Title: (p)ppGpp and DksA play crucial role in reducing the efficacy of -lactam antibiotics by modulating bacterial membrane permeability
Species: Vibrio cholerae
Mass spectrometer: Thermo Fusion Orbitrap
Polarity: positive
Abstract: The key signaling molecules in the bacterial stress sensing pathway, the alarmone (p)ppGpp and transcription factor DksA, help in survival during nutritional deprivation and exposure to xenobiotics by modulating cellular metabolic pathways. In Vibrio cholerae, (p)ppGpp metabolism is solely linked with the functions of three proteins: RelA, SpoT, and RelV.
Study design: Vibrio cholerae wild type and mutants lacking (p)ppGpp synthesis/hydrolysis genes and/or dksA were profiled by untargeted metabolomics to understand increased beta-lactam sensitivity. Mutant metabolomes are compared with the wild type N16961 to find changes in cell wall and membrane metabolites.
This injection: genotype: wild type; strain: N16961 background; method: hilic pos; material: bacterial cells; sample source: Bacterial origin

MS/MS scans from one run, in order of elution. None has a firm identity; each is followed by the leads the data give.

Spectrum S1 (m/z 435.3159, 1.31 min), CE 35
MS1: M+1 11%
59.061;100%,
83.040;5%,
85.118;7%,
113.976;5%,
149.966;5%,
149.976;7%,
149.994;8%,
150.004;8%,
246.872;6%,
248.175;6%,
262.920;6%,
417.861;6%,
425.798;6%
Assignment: Fragments with one fitting formula: 59.061 C2H7N2+. Ranked ion formulas (unconfirmed): C24H43N4OS+ 0.33. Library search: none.

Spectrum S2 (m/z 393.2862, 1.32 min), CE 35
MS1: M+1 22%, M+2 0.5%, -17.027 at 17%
57.070;4%,
209.129;3%,
275.176;2%,
292.203;2%,
293.187;3%,
302.187;7%,
376.261;100% = C21H34N3O3+ (loss of NH3)
Assignment: [M+NH4]+ of C21H33N3O3; best candidate, uncertain: CC(C)(C)C(=O)Nc1cc(NC(=O)C(C)(C)C)cc(NC(=O)C(C)(C)C)c1. Class: Benzene and substituted derivatives. Estimated probability 0.66.
Possible structures for C21H33N3O3 [M+NH4]+ (probability): CC(C)(C)C(=O)Nc1cc(NC(=O)C(C)(C)C)cc(NC(=O)C(C)(C)C)c1 0.66 | N-[3,5-bis(2-methylbutanoylamino)phenyl]-2-methylbutanamide, CCC(C)C(=O)Nc1cc(NC(=O)C(C)CC)cc(NC(=O)C(C)CC)c1 0.05 | other 0.29

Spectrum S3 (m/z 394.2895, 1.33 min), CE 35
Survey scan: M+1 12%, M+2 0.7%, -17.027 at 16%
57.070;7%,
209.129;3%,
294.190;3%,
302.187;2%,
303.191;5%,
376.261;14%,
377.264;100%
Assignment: Tentative composition C21H37N4O3+. The selected precursor is its M+1 isotope peak.

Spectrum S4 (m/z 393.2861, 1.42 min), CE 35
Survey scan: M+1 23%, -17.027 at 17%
57.070;6% = C4H9+,
209.129;3%,
275.176;3%,
292.203;3%,
293.187;4%,
302.187;7%,
376.261;100% = C21H34N3O3+ (loss of NH3)
Assignment: [M+NH4]+ of C21H33N3O3; best candidate, uncertain: CC(C)(C)C(=O)Nc1cc(NC(=O)C(C)(C)C)cc(NC(=O)C(C)(C)C)c1. Class: Benzene and substituted derivatives. Estimated probability 0.66.
Possible structures for C21H33N3O3 [M+NH4]+ (probability): CC(C)(C)C(=O)Nc1cc(NC(=O)C(C)(C)C)cc(NC(=O)C(C)(C)C)c1 0.66 | N-[3,5-bis(2-methylbutanoylamino)phenyl]-2-methylbutanamide, CCC(C)C(=O)Nc1cc(NC(=O)C(C)CC)cc(NC(=O)C(C)CC)c1 0.05 | other 0.29

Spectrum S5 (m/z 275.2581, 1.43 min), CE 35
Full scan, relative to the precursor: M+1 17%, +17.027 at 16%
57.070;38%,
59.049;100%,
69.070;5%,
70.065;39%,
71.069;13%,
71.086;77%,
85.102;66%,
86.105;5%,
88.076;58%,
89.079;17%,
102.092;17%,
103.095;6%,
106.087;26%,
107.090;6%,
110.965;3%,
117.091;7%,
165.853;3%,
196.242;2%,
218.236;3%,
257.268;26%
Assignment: Fragments with one fitting formula: 117.091 C6H13O2+, 85.102 C6H13+, 71.086 C5H11+, 70.065 C4H8N+, 59.049 C3H7O+, 57.070 C4H9+. Commonly read as 70.065 (proline immonium), though other structures fit. Formula: undetermined. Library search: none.

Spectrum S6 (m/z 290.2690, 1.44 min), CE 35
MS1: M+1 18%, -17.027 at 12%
57.070;7% = C4H9+,
57.912;4%,
62.966;4%,
70.065;6% = C4H8N+,
75.976;5%,
87.124;4%,
88.076;23% = C4H10NO+,
112.896;13%,
114.893;9%,
115.075;7% = C6H11O2+ (loss of C10H25NO),
118.087;12% = C5H12NO2+ (loss of C11H24O),
163.883;4%,
228.233;12% = C14H30NO+ (loss of C2H6O2),
242.249;24% = C15H32NO+ (loss of CH4O2),
290.270;100% = C16H36NO3+ (precursor)
Assignment: Tentative composition C16H36NO3+. Estimated probability 0.81.

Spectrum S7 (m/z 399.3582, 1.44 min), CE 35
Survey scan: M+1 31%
59.061;5% = C2H7N2+,
98.858;4%,
112.896;8%,
114.893;7%,
225.894;4%,
290.936;5%,
296.296;100% = C19H38NO+ (loss of C4H9NO2)
Assignment: [M+H]+ of C23H46N2O3; a weak lead is pendecamaine, CCCCCCCCCCCCCCCC(=O)NCCC[N+](C)(C)CC(=O)[O-] or something close to it. Estimated probability 0.55.
Possible structures for C23H46N2O3 [M+H]+ (probability): pendecamaine, CCCCCCCCCCCCCCCC(=O)NCCC[N+](C)(C)CC(=O)[O-] 0.55 | other 0.45

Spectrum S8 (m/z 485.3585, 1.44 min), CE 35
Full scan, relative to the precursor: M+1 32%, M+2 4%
62.082;3%,
81.070;5% = C6H9+,
84.081;5% = C5H10N+,
102.092;80% = C5H12NO+,
112.896;12%,
114.893;5%,
123.117;10% = C9H15+,
128.107;4% = C7H14NO+,
187.036;3% = C6H7N2O5+,
302.198;10% = C15H28NO5+ (loss of C11H21NO),
313.276;6% = C19H37O3+ (loss of C7H12N2O3),
396.212;5%,
446.380;4%,
485.360;100% = C26H49N2O6+ (precursor)
Assignment: [M+H]+ of C26H48N2O6; best candidate, uncertain: CC1(C)CC(OC(=O)CCC(=O)OC2CC(C)(C)N(CCO)C(C)(C)C2)CC(C)(C)N1CCO. Estimated probability 0.70.
Possible structures for C26H48N2O6 [M+H]+ (probability): CC1(C)CC(OC(=O)CCC(=O)OC2CC(C)(C)N(CCO)C(C)(C)C2)CC(C)(C)N1CCO 0.70 | CCON1C(C)(C)CC(OC(=O)CCC(=O)OC2CC(C)(C)N(OCC)C(C)(C)C2)CC1(C)C 0.04 | other 0.26

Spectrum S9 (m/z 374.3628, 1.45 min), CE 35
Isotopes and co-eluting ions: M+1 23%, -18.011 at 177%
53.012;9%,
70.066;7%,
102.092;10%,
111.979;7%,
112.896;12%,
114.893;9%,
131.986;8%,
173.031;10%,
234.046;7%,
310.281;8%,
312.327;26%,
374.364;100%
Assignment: Tentative composition C22H48NO3+.

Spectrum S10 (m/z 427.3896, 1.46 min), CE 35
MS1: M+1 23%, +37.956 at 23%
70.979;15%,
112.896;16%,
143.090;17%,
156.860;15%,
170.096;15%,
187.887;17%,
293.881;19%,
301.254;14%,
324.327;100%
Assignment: Tentative composition C25H51N2O3+.

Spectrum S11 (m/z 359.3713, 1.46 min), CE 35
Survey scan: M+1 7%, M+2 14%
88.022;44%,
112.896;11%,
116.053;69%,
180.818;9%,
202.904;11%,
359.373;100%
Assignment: Composition C22H48NO2+; not identified further. The selected precursor is its M+1 isotope peak.

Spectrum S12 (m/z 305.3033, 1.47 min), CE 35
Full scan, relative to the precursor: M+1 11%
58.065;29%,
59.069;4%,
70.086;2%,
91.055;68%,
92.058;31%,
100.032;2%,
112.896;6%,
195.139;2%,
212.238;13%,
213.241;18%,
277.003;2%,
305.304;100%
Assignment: [M]+ of C21H38N; a weak lead is Benzododecinium, CCCCCCCCCCCC[N+](C)(C)Cc1ccccc1 or something close to it. The selected precursor is its M+1 isotope peak. Estimated probability 0.57.

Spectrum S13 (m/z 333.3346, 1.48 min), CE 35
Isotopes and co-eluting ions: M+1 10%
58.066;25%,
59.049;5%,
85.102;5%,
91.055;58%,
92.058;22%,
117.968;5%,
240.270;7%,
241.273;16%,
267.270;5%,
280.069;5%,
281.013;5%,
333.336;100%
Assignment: Likely Benzyl-dimethyl-tetradecylammonium, CCCCCCCCCCCCCC[N+](C)(C)Cc1ccccc1 or a close isomer (C23H42N, [M]+). Class: Benzene and substituted derivatives. The selected precursor is its M+1 isotope peak. Estimated probability 0.90.

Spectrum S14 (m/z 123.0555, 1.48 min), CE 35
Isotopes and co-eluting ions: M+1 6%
78.034;6% = C5H4N+ (loss of CH3NO),
80.050;70% = C5H6N+ (loss of HNCO),
96.045;19% = C5H6NO+ (loss of HCN),
106.029;2%,
123.056;100% = C6H7N2O+ (precursor)
Assignment: Likely Nicotinamide, NC(=O)c1cccnc1 or a close isomer (C6H6N2O, [M+H]+). Estimated probability 0.73.
Possible structures for C6H6N2O [M+H]+ (probability): Nicotinamide, NC(=O)c1cccnc1 0.45 | other 0.55

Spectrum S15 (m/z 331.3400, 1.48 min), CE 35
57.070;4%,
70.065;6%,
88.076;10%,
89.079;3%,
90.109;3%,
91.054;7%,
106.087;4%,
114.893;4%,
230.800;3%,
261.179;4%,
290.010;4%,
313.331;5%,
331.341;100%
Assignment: Composition C20H44NO2+; not identified further. The selected precursor is its M+1 isotope peak.

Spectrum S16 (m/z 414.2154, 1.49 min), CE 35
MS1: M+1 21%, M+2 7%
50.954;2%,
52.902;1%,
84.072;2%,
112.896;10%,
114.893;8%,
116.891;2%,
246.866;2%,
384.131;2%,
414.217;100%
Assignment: Composition C21H33KN3O3+; not identified further. Another ion of the same compound would help confirm this.
